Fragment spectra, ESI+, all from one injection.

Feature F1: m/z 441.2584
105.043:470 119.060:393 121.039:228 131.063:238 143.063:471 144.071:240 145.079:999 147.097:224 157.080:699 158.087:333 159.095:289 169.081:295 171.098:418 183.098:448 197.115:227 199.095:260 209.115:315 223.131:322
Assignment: Small ions: 119.060 C7H7N2+. Eluted at 4.9 min.

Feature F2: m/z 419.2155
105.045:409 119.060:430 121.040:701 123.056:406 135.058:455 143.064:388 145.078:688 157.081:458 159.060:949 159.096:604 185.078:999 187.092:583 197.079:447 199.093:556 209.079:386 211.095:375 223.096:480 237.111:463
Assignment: Small ions: 119.060 C7H7N2+, 105.045 C6H5N2+. Eluted at 4.9 min.

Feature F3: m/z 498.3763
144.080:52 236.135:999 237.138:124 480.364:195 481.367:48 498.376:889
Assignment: Neutral losses: H2O to 480.364. Small ions: 144.080 C10H10N+. Eluted at 5.1 min.

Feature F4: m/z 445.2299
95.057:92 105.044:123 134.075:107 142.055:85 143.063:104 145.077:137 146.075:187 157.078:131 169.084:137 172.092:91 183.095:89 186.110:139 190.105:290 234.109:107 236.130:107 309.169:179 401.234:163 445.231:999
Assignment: Small ions: 105.044 C6H5N2+. Eluted at 5.1 min.

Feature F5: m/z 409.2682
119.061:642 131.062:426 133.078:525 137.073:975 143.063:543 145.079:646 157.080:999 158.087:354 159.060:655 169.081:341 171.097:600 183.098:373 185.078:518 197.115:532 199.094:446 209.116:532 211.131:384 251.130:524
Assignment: Small ions: 119.061 C7H7N2+. Eluted at 5.4 min.

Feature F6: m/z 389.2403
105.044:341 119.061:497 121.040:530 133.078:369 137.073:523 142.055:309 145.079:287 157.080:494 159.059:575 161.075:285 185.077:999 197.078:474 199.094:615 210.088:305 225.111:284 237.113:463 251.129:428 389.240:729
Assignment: Small ions: 119.061 C7H7N2+, 105.044 C6H5N2+. Eluted at 5.4 min.

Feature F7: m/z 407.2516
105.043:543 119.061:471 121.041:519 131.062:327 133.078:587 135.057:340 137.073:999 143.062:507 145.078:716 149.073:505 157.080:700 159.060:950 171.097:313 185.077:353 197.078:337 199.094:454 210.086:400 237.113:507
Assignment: Small ions: 119.061 C7H7N2+. Eluted at 5.5 min.

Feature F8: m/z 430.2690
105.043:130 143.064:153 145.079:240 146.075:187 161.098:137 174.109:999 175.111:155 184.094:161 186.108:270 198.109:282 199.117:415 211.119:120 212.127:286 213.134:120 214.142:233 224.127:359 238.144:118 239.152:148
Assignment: No confident match or formula. Eluted at 5.9 min.

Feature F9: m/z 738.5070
120.941:495 163.988:964 461.197:179 474.376:125 575.501:606 576.508:244 597.484:795[C37H66NaO4+] 598.489:318 599.498:204[C37H68NaO4+] 601.517:999[C37H70NaO4+] 602.523:229 619.471:254[C34H68O7P+] 620.473:142 695.462:408[C37H69NaO8P+ loss of C2H5N] 696.465:164 717.451:172 736.610:411 738.507:720[C39H74NNaO8P+ (precursor)]
Assignment: Likely the lipid PE 34:2 (C39H74NO8P, [M+Na]+). Another ion of the same compound would help confirm this. Eluted at 7.0 min.

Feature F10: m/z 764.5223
120.941:294 162.032:85 163.989:999 207.980:86 441.220:71 575.510:112 576.508:122 601.528:278 602.526:224 623.501:722[C39H68NaO4+] 624.500:378[C40H66NO4+] 625.507:128 721.478:399[C39H71NaO8P+ loss of C2H5N] 722.489:116[C39H72NaO8P+•] 761.487:452 762.504:123 762.576:87 764.523:614[C41H76NNaO8P+ (precursor)]
Assignment: Tentative composition C41H76NNaO8P+. Another ion of the same compound would help confirm this. Eluted at 7.0 min.

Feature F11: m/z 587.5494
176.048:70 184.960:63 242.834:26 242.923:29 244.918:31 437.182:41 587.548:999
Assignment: Likely inorganic or metal-containing ion. Eluted at 7.9 min.

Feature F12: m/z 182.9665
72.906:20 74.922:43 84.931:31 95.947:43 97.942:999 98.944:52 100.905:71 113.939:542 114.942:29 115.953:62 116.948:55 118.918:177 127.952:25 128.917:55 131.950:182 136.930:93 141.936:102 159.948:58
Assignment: Likely inorganic or metal-containing ion. Eluted at 9.6 min.

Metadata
Source: Clavulinopsis laeticolor
Instrument: impact HD
This injection: extract: methanol; material: mushroom fruiting body tissue; setting: wild collected, mushroom festival, rural
Dataset: Mount Pisgah Mushrooms 2019 Samples
Accession: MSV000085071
